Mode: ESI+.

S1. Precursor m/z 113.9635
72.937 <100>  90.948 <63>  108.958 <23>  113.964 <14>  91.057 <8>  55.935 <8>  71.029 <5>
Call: Reads as iron adduct ion (FeC2H4NO+). Confidence 0.97. Elutes at 14.5 min.

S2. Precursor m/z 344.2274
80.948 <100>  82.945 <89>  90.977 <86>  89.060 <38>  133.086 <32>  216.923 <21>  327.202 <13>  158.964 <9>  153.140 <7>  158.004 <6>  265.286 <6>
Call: Composition C14H34NO8+; not identified further. This scan alone may not settle the call. Much of the strong signal is not assigned to this ion. Elutes at 12.8 min.

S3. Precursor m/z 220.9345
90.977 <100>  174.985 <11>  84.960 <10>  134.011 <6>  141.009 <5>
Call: Likely inorganic or metal-containing ion. Confidence 0.65. Elutes at 13.5 min.

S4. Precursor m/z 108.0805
108.081 <100>(precursor)  80.050 <14>(C5H6N+ loss of C2H4)  69.045 <2>  68.050 <2>(C4H6N+ loss of C3H4)  93.057 <1>
Call: C7H10N+; most likely C7H9N as [M+H]+. No structure assigned. Confidence 0.75. Elutes at 12.8 min.
Ranked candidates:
- 3-ethylpyridine, CCc1cccnc1 as [M+H]+ (0.10)
- 1-ethylpyridin-1-ium, CC[n+]1ccccc1 as [M]+ (0.05)
- none of these (0.85)

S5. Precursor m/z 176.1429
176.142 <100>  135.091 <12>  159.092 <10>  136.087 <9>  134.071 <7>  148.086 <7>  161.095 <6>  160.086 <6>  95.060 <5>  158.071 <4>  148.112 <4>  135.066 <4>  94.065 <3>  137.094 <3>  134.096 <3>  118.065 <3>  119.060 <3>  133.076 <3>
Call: Tentative composition C12H18N+. Elutes at 12.8 min.

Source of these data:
Mass spectrometer: Q Exactive
Method: Luna 1.6 um C18 Polar
Run type: blank
Study: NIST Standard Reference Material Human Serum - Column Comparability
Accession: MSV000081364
